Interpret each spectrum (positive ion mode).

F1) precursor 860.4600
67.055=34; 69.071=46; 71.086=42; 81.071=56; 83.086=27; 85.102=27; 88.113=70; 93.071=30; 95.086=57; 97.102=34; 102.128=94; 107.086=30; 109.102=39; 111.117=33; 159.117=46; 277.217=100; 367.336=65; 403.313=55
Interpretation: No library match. Formula: undetermined. By mass alone: 111.117 C8H15+, 109.102 C8H13+, 107.086 C8H11+, 102.128 C6H16N+, 97.102 C7H13+, 95.086 C7H11+, 93.071 C7H9+, 88.113 C5H14N+, 85.102 C6H13+, 83.086 C6H11+, 81.071 C6H9+, 71.086 C5H11+, 69.071 C5H9+, 67.055 C5H7+. Retention time: 919 s.

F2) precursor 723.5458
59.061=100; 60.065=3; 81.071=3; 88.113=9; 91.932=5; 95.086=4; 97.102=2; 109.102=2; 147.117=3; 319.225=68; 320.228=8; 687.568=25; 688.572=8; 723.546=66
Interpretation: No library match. Formula: undetermined. By mass alone: 88.113 C5H14N+, 59.061 C2H7N2+. Retention time: 921 s.

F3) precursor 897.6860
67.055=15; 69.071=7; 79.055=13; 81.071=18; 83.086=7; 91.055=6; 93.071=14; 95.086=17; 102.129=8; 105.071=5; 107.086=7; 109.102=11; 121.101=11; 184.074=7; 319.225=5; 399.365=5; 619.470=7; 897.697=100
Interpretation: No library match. Formula: undetermined. By mass alone: 121.101 C9H13+, 109.102 C8H13+, 107.086 C8H11+, 105.071 C8H9+, 102.129 C6H16N+, 95.086 C7H11+, 93.071 C7H9+, 91.055 C7H7+, 83.086 C6H11+, 81.071 C6H9+, 79.055 C6H7+, 69.071 C5H9+, 67.055 C5H7+. Commonly read as 91.055 (benzyl or tropylium), though other structures fit. Retention time: 922 s.

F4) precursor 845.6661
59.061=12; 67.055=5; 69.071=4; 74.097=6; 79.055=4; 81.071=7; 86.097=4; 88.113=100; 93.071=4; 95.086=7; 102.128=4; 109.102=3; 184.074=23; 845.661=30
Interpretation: Ion formula C53H90NaO6+; adduct and structure open. This ion alone may not settle the call. Some main peaks are unassigned, so the spectrum may be mixed. Retention time: 923 s.

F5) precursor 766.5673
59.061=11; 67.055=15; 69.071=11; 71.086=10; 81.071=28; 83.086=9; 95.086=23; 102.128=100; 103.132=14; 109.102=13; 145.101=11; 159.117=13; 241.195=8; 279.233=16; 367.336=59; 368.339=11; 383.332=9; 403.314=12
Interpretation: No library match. Formula: undetermined. By mass alone: 109.102 C8H13+, 102.128 C6H16N+, 95.086 C7H11+, 83.086 C6H11+, 81.071 C6H9+, 71.086 C5H11+, 69.071 C5H9+, 67.055 C5H7+, 59.061 C2H7N2+. Retention time: 919 s.

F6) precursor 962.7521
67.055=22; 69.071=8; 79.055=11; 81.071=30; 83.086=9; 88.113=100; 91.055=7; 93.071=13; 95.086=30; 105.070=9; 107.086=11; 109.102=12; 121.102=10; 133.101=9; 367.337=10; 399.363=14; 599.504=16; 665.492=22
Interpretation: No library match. Formula: undetermined. By mass alone: 121.102 C9H13+, 109.102 C8H13+, 107.086 C8H11+, 105.070 C8H9+, 95.086 C7H11+, 93.071 C7H9+, 91.055 C7H7+, 88.113 C5H14N+, 83.086 C6H11+, 81.071 C6H9+, 79.055 C6H7+, 69.071 C5H9+, 67.055 C5H7+. Retention time: 921 s.

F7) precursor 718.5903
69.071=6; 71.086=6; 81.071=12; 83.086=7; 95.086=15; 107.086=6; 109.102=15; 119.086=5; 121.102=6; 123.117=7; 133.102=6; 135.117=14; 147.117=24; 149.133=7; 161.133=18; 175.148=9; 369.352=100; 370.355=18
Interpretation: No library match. Formula: undetermined. By mass alone: 133.102 C10H13+, 123.117 C9H15+, 121.102 C9H13+, 119.086 C9H11+, 109.102 C8H13+, 107.086 C8H11+, 95.086 C7H11+, 83.086 C6H11+, 81.071 C6H9+, 71.086 C5H11+, 69.071 C5H9+. Retention time: 920 s.

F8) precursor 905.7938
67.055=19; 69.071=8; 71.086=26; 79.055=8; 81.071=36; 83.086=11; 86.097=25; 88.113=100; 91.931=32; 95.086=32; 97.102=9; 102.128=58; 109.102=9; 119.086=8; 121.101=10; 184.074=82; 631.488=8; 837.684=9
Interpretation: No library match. Formula: undetermined. By mass alone: 109.102 C8H13+, 102.128 C6H16N+, 97.102 C7H13+, 95.086 C7H11+, 88.113 C5H14N+, 86.097 C5H12N+, 83.086 C6H11+, 81.071 C6H9+, 79.055 C6H7+, 71.086 C5H11+, 69.071 C5H9+, 67.055 C5H7+. Retention time: 921 s.

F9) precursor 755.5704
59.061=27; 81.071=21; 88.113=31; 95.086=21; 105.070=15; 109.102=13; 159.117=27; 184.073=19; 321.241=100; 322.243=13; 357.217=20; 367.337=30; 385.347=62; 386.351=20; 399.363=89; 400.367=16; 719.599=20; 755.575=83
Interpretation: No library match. Ranked ion formulas (unconfirmed): C42H80N2O7P+ (96% of fragment height). Precursor loses HCl to 719.599. By mass alone: 109.102 C8H13+, 105.070 C8H9+, 95.086 C7H11+, 88.113 C5H14N+, 81.071 C6H9+, 59.061 C2H7N2+. Retention time: 924 s.

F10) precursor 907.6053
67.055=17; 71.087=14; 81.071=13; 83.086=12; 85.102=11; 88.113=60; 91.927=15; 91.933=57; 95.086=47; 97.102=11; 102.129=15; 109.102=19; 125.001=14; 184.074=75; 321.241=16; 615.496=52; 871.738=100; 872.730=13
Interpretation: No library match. Formula: undetermined. By mass alone: 109.102 C8H13+, 102.129 C6H16N+, 97.102 C7H13+, 95.086 C7H11+, 88.113 C5H14N+, 85.102 C6H13+, 83.086 C6H11+, 81.071 C6H9+, 71.087 C5H11+, 67.055 C5H7+. Retention time: 923 s.

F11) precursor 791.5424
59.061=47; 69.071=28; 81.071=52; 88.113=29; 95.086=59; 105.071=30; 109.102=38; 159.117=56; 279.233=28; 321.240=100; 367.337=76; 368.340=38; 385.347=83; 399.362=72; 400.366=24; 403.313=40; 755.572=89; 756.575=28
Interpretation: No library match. Formula: undetermined. Precursor loses HCl to 755.572. By mass alone: 109.102 C8H13+, 105.071 C8H9+, 95.086 C7H11+, 88.113 C5H14N+, 81.071 C6H9+, 69.071 C5H9+, 59.061 C2H7N2+. Retention time: 921 s.

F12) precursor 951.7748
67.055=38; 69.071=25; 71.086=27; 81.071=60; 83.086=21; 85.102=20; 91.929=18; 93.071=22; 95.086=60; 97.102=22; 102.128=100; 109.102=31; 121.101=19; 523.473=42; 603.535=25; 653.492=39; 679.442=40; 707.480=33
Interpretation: Ion formula probably C59H103N2O7+. This ion alone may not settle the call. (p = 0.88). Retention time: 918 s.
Assigned peaks: 653.492 C40H65N2O5+ | 121.101 C9H13+ | 109.102 C8H13+ | 102.128 C6H16N+ | 97.102 C7H13+ | 95.086 C7H11+ | 93.071 C7H9+ | 85.102 C6H13+ | 83.086 C6H11+ | 81.071 C6H9+ | 71.086 C5H11+ | 69.071 C5H9+ | 67.055 C5H7+

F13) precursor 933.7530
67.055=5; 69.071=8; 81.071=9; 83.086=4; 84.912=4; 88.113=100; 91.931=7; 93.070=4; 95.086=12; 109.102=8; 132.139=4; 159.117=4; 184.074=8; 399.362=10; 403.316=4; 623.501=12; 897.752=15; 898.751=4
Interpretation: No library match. Formula: undetermined. By mass alone: 109.102 C8H13+, 95.086 C7H11+, 88.113 C5H14N+, 81.071 C6H9+, 69.071 C5H9+. Retention time: 922 s.

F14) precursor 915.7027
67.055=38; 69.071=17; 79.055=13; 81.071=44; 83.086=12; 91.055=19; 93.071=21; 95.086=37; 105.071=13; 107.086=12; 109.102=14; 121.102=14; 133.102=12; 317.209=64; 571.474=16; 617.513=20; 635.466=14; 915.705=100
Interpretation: Ion formula probably C57H96NaO7+. Retention time: 920 s.
Assigned peaks: 915.705 precursor | 317.209 C18H30NaO3+ | 133.102 C10H13+ | 121.102 C9H13+ | 109.102 C8H13+ | 107.086 C8H11+ | 105.071 C8H9+ | 95.086 C7H11+ | 93.071 C7H9+ | 91.055 C7H7+ | 83.086 C6H11+ | 81.071 C6H9+ | 79.055 C6H7+ | 69.071 C5H9+ | 67.055 C5H7+

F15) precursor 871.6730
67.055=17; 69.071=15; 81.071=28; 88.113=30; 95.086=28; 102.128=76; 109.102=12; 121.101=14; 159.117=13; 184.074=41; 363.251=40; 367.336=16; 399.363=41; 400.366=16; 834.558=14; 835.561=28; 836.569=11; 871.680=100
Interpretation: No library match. Formula: undetermined. By mass alone: 109.102 C8H13+, 102.128 C6H16N+, 95.086 C7H11+, 88.113 C5H14N+, 81.071 C6H9+, 69.071 C5H9+, 67.055 C5H7+. Retention time: 921 s.

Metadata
Source: Homo sapiens
Mass spectrometer: Q-Exactive
Preparation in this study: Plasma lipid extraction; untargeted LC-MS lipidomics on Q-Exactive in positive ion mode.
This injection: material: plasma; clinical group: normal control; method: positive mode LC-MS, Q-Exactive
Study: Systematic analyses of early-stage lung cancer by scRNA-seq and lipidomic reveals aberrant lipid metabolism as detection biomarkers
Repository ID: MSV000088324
